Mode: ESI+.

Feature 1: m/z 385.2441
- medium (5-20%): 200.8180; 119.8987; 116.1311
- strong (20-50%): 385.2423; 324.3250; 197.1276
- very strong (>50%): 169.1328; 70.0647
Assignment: Ion formula probably C18H33N4O5+. It comes off at 448 s. Energy setting: 35.
Peak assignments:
385.2423 C18H33N4O5+ precursor
197.1276 C10H17N2O2+
169.1328 C9H17N2O+
70.0647 C4H8N+

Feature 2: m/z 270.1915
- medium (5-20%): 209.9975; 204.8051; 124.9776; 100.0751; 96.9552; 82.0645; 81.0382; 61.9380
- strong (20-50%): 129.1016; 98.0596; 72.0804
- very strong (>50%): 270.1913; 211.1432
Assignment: Ion formula probably C12H24N5O2+. This scan alone may not settle the call. It comes off at 450 s. Energy setting: 35.
Chance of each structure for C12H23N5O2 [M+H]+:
cyclo(L-Leu-Arg), CC(C)CC1NC(=O)C(CCCNC(=N)N)NC1=O, p=0.29
other, p=0.71
Peak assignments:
270.1913 C12H24N5O2+ precursor
211.1432 C11H19N2O2+ (loss of CH5N3)
129.1016 C6H13N2O+
100.0751 C5H10NO+
98.0596 C5H8NO+
82.0645 C5H8N+
72.0804 C4H10N+

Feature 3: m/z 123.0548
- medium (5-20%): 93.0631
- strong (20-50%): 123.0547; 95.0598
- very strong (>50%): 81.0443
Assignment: Likely formula C6H6N2O ([M+H]+, ion C6H7N2O+). It comes off at 450 s. Energy setting: 35.
Chance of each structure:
2-Acetylpyrazine, CC(=O)c1cnccn1 as [M+H]+, p=0.43
imidazole propionate, O=C(O)CCc1c[nH]cn1 as [M+H-H2O]+, p=0.08
N-cyano-N-prop-1-ynylacetamide, CC#CN(C#N)C(C)=O as [M+H]+, p=0.04
1-pyrazin-2-ylethenol, C=C(O)c1cnccn1 as [M+H]+, p=0.04
other, p=0.41
Peak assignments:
123.0547 C6H7N2O+ precursor
95.0598 C5H7N2+ (loss of CO)
81.0443 C4H5N2+ (loss of C2H2O)

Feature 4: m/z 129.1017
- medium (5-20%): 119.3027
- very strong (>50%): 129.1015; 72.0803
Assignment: Likely formula C6H12N2O ([M+H]+, ion C6H13N2O+). Class: Carboxylic acids and derivatives. This scan alone may not settle the call. It comes off at 451 s. Energy setting: 35.
Chance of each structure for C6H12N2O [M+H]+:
2-amino-1-pyrrolidin-1-ylethanone, NCC(=O)N1CCCC1, p=0.29
other, p=0.71
Peak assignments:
129.1015 C6H13N2O+ precursor
72.0803 C4H10N+ (loss of C2H3NO)

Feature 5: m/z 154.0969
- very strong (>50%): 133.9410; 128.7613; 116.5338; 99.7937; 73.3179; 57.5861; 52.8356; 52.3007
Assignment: Ion formula C7H12N3O+; adduct and structure open. This scan alone may not settle the call. Some main peaks are unassigned, so the spectrum may be mixed. It comes off at 451 s. Energy setting: 35.

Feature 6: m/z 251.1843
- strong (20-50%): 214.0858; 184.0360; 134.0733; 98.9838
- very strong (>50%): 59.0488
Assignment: Ion formula probably C12H27O5+. It comes off at 451 s. Energy setting: 35.

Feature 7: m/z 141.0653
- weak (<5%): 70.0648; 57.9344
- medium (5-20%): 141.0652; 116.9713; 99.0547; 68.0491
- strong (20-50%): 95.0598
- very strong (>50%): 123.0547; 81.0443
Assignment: [M+H]+ of C6H8N2O2; best candidate, uncertain: imidazole propionate, O=C(O)CCc1c[nH]cn1. It comes off at 451 s. Energy setting: 35.
Chance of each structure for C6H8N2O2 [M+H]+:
imidazole propionate, O=C(O)CCc1c[nH]cn1, p=0.52
2-(1,2-dihydropyrazin-2-yl)acetic acid, O=C(O)CC1C=NC=CN1, p=0.05
other, p=0.43
Peak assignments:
141.0652 C6H9N2O2+ precursor
123.0547 C6H7N2O+ (loss of H2O)
99.0547 C4H7N2O+ (loss of C2H2O)
95.0598 C5H7N2+ (loss of CH2O2)
81.0443 C4H5N2+ (loss of C2H4O2)
70.0648 C4H8N+ (loss of C2HNO2)
68.0491 C4H6N+ (loss of C2H3NO2)

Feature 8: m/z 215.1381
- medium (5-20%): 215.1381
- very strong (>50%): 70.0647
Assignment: [M+H]+ of C10H18N2O3; a weak lead is H-Pro-Val-OH, CC(C)C(NC(=O)C1CCCN1)C(=O)O or something close to it. This scan alone may not settle the call. It comes off at 453 s. Energy setting: 35.
Chance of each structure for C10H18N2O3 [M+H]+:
H-Pro-Val-OH, CC(C)C(NC(=O)C1CCCN1)C(=O)O, p=0.59
other, p=0.41
Peak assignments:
215.1381 C10H19N2O3+ precursor
70.0647 C4H8N+

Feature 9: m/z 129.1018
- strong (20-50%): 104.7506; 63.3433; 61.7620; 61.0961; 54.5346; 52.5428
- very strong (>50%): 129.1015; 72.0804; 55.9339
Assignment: Likely formula C6H12N2O ([M+H]+, ion C6H13N2O+). Some main peaks are unassigned, so the spectrum may be mixed. It comes off at 454 s. Energy setting: 35.

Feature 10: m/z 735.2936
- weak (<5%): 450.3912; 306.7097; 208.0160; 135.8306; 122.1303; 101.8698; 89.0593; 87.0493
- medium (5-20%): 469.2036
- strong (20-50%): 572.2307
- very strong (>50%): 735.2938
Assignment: Ion formula probably C34H44N6NaO11+. It comes off at 454 s. Energy setting: 35.
Peak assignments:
735.2938 C34H44N6NaO11+ precursor
89.0593 C4H9O2+

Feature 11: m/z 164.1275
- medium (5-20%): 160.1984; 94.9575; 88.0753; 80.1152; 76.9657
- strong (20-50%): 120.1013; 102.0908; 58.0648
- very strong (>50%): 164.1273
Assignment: Likely tris(2-hydroxyethyl)-methylazanium, C[N+](CCO)(CCO)CCO (C7H18NO3, [M]+). It comes off at 457 s. Energy setting: 35.
Chance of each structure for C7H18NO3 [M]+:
tris(2-hydroxyethyl)-methylazanium, C[N+](CCO)(CCO)CCO, p=0.73
other, p=0.27
Peak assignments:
164.1273 C7H18NO3+ precursor
120.1013 C5H14NO2+ (loss of C2H4O)
102.0908 C5H12NO+ (loss of C2H6O2)
88.0753 C4H10NO+ (loss of C3H8O2)
58.0648 C3H8N+

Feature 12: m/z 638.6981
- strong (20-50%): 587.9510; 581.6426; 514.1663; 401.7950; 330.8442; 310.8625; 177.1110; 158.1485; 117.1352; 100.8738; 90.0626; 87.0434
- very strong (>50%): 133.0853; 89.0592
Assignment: No annotation. The spectrum may be mixed. It comes off at 457 s. Energy setting: 35.

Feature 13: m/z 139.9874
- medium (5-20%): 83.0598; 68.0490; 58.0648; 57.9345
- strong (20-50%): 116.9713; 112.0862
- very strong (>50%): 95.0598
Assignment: Likely inorganic or metal-containing ion. This scan alone may not settle the call. It comes off at 457 s. Energy setting: 35.

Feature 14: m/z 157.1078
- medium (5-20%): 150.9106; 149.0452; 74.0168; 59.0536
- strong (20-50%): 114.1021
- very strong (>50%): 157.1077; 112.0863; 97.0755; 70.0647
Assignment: Ion formula C6H13N4O+; adduct and structure open. It comes off at 457 s. Energy setting: 35.
Chance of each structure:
Arginine, NC(N)=NCCCC(N)C(=O)O as [M+H-H2O]+, p=0.30
1-carbamimidoylpyrrolidine-2-carboxamide, N=C(N)N1CCCC1C(N)=O as [M+H]+, p=0.07
3-amino-2-oxopiperidine-1-carboximidamide, N=C(N)N1CCCC(N)C1=O as [M+H]+, p=0.06
2-amino-4-(3-aminopropyl)-1,4-dihydroimidazol-5-one, NCCCC1N=C(N)NC1=O as [M+H]+, p=0.05
other, p=0.52
Peak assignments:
157.1077 C6H13N4O+ precursor
114.1021 C5H12N3+ (loss of HNCO)
112.0863 C5H10N3+ (loss of CH3NO)
97.0755 C5H9N2+ (loss of CH4N2O)
70.0647 C4H8N+ (loss of C2H5N3O)

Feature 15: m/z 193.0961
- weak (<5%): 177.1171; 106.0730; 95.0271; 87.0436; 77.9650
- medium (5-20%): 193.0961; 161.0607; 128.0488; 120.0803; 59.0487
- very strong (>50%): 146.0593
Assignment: Likely formula C10H12N2O2 ([M+H]+, ion C10H13N2O2+). It comes off at 458 s. Energy setting: 35.
Peak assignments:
193.0961 C10H13N2O2+ precursor
146.0593 C9H8NO+ (loss of CH5NO)
128.0488 C9H6N+ (loss of CH7NO2)
120.0803 C8H10N+ (loss of C2H3NO2)
87.0436 C4H7O2+
59.0487 C3H7O+

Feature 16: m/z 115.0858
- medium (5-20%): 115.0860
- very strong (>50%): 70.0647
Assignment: Likely formula C5H10N2O ([M+H]+, ion C5H11N2O+). This scan alone may not settle the call. It comes off at 458 s. Energy setting: 35.
Chance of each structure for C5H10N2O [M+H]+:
prolinamide, NC(=O)C1CCCN1, p=0.10
3-aminopiperidin-2-one, NC1CCCNC1=O, p=0.03
other, p=0.87
Peak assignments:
115.0860 C5H11N2O+ precursor
70.0647 C4H8N+ (loss of CH3NO)

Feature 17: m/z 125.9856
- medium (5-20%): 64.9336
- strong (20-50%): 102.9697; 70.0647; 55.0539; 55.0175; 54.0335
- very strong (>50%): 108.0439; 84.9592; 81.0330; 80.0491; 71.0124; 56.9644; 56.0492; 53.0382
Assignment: Unassigned. The spectrum may be mixed. It comes off at 458 s. Energy setting: 35.

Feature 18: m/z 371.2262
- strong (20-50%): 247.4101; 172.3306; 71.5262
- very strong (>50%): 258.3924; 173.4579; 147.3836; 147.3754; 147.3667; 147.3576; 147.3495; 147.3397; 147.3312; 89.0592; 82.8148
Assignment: Ion formula probably C16H35O9+. May be an in-source fragment. Some main peaks are unassigned, so the spectrum may be mixed. The spectrum may be mixed. It comes off at 459 s. Energy setting: 35.

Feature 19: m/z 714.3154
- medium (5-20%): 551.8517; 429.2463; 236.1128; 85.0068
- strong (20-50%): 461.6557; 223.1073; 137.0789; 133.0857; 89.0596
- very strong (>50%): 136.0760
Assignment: No annotation. It comes off at 459 s. Energy setting: 35.

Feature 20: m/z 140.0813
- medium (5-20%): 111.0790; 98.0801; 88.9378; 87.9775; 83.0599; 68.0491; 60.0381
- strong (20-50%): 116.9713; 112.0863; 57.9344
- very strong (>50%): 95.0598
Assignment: Likely formula C6H9N3O ([M+H]+, ion C6H10N3O+). The spectrum may be mixed. It comes off at 459 s. Energy setting: 35.
Chance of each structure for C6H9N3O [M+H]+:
N-[2-(1H-imidazol-5-yl)ethyl]formamide, O=CNCCc1cnc[nH]1, p=0.35
other, p=0.65
Peak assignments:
112.0863 C5H10N3+ (loss of CO)
95.0598 C5H7N2+ (loss of CH3NO)
83.0599 C4H7N2+ (loss of C2H3NO)
68.0491 C4H6N+ (loss of C2H4N2O)

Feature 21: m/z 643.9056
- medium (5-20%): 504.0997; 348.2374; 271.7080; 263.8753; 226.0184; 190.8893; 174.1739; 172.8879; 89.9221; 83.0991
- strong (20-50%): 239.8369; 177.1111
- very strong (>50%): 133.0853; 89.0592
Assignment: Unknown. The spectrum may be mixed. It comes off at 459 s. Energy setting: 35.

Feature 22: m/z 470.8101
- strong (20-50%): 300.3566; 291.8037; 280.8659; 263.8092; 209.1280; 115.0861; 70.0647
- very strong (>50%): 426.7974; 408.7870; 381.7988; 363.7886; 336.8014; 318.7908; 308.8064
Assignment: Likely inorganic or metal-containing ion. It comes off at 460 s. Energy setting: 35.

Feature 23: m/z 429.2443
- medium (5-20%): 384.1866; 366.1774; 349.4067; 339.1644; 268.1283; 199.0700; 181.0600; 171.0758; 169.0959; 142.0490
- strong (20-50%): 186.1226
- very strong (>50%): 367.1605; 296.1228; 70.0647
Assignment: Not annotated. It comes off at 461 s. Energy setting: 35.

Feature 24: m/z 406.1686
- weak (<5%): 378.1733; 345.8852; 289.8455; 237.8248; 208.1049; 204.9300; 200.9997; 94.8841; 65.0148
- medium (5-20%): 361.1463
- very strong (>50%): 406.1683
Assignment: Likely formula C16H25N5O6 ([M+Na]+, ion C16H25N5NaO6+). This ion alone may not settle the call. It comes off at 461 s. Energy setting: 35.
Peak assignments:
406.1683 C16H25N5NaO6+ precursor
378.1733 C15H25N5NaO5+ (loss of CO)
361.1463 C15H22N4NaO5+ (loss of CH3NO)
208.1049 C8H15N3NaO2+
200.9997 C5H3N3O6+•

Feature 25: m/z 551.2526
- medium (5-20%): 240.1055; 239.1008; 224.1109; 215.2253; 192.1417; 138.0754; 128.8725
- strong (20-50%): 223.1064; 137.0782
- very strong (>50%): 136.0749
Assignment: Ion formula probably C25H36N5O9+. What was isolated is the M+1 isotope of that ion. It comes off at 461 s. Energy setting: 35.

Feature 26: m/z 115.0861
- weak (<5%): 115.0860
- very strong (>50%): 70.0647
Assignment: Likely formula C5H10N2O ([M+H]+, ion C5H11N2O+). Class: Carboxylic acids and derivatives. This scan alone may not settle the call. It comes off at 461 s. Energy setting: 35.
Chance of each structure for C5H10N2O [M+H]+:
prolinamide, NC(=O)C1CCCN1, p=0.26
3-aminopiperidin-2-one, NC1CCCNC1=O, p=0.03
other, p=0.71
Peak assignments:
115.0860 C5H11N2O+ precursor
70.0647 C4H8N+ (loss of CH3NO)

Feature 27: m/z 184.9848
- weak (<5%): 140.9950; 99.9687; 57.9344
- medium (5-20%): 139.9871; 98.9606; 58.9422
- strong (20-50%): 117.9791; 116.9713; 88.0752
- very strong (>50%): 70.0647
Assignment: Likely inorganic or metal-containing ion. The spectrum may be mixed. It comes off at 462 s. Energy setting: 35.

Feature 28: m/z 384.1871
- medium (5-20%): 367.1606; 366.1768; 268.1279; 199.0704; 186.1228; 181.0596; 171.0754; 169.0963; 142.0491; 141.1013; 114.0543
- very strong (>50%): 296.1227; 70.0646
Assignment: Likely formula C16H25N5O6 ([M+H]+, ion C16H26N5O6+). It comes off at 463 s. Energy setting: 35.
Chance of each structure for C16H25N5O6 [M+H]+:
CC(NC(=O)C1CCCN1C(=O)CNC(=O)C1CC(O)CN1C=O)C(N)=O (in silico), p=0.19
other, p=0.81
Peak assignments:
296.1227 C13H18N3O5+ (loss of C3H8N2O)
268.1279 C12H18N3O4+
199.0704 C8H11N2O4+
186.1228 C8H16N3O2+
181.0596 C8H9N2O3+
171.0754 C7H11N2O3+
169.0963 C8H13N2O2+
142.0491 C6H8NO3+
141.1013 C7H13N2O+
114.0543 C5H8NO2+
70.0646 C4H8N+

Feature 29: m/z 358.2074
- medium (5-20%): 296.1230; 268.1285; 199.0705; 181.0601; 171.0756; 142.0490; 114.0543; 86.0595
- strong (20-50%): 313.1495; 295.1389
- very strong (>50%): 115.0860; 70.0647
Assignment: Ion formula probably C15H28N5O5+. This scan alone may not settle the call. It comes off at 463 s. Energy setting: 35.
Peak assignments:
313.1495 C13H21N4O5+ (loss of C2H7N)
295.1389 C13H19N4O4+ (loss of C2H9NO)
268.1285 C12H18N3O4+ (loss of C3H10N2O)
199.0705 C8H11N2O4+
181.0601 C8H9N2O3+
171.0756 C7H11N2O3+
142.0490 C6H8NO3+
115.0860 C5H11N2O+
114.0543 C5H8NO2+
86.0595 C4H8NO+
70.0647 C4H8N+

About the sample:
Sample origin: Homo sapiens
Instrument: Obitrap ID-X Tribrid
This injection: material: tibial bone; method: HILIC, positive ESI, metabolomics; decomposition stage: Skeletonised; time: 790 days post-mortem; clinical group: deceased body donor
Title: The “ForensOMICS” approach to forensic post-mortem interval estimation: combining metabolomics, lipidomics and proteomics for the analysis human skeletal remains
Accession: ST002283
